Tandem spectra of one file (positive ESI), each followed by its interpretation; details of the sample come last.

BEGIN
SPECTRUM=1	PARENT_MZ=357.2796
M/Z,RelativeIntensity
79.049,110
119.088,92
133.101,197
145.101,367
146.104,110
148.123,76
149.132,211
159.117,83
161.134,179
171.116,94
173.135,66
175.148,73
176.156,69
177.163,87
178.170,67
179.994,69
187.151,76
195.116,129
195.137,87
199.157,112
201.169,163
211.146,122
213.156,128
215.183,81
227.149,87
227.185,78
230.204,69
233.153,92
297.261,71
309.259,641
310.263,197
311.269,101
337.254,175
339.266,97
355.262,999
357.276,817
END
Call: Ranked ion formulas (unconfirmed): C24H37O2+, score 0.93. If C24H37O2+: assigned ions: 309.259 C23H33+, 195.116 C15H15+, 177.163 C13H21+, 175.148 C13H19+, 171.116 C13H15+, 159.117 C12H15+, 149.132 C11H17+, 145.101 C11H13+, 133.101 C10H13+. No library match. Observed at 301 s.

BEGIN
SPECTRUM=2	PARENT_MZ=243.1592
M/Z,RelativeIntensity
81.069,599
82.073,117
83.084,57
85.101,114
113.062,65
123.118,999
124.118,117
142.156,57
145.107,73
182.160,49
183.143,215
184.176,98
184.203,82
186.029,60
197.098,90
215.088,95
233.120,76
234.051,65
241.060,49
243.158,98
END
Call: Ion C13H23O4+, likely [M+H]+ of C13H22O4; structure open. Confidence 0.82. Observed at 300 s.
Peak assignments: m/z 243.158 precursor; m/z 123.118 C9H15+ loss of C4H8O4; m/z 85.101 C6H13+ loss of C7H10O4

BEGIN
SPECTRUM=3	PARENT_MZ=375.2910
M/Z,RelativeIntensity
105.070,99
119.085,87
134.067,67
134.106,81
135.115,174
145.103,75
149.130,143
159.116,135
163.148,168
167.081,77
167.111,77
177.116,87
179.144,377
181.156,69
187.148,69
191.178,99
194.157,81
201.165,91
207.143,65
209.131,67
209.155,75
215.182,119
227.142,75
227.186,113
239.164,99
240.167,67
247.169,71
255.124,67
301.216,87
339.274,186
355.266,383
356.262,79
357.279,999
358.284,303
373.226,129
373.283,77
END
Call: Tentative composition C24H39O3+. Confidence 0.84. Observed at 300 s.
Peak assignments: m/z 357.279 C24H37O2+ loss of H2O; m/z 301.216 C20H29O2+ loss of C4H10O; m/z 247.169 C16H23O2+ loss of C8H16O; m/z 239.164 C14H23O3+ loss of C10H16; m/z 187.148 C14H19+ loss of C10H20O3; m/z 179.144 C12H19O+ loss of C12H20O2; m/z 163.148 C12H19+; m/z 159.116 C12H15+; m/z 119.085 C9H11+; m/z 105.070 C8H9+

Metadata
Source: Homo sapiens
MS platform: maXis impact HD
Study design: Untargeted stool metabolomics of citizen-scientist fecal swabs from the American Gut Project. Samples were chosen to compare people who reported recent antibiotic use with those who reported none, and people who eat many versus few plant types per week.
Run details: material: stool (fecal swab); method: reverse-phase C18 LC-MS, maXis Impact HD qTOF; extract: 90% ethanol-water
Dataset: American Gut Phase 1 - Metabolomics
Tags: human, stool, fecal, metabolome
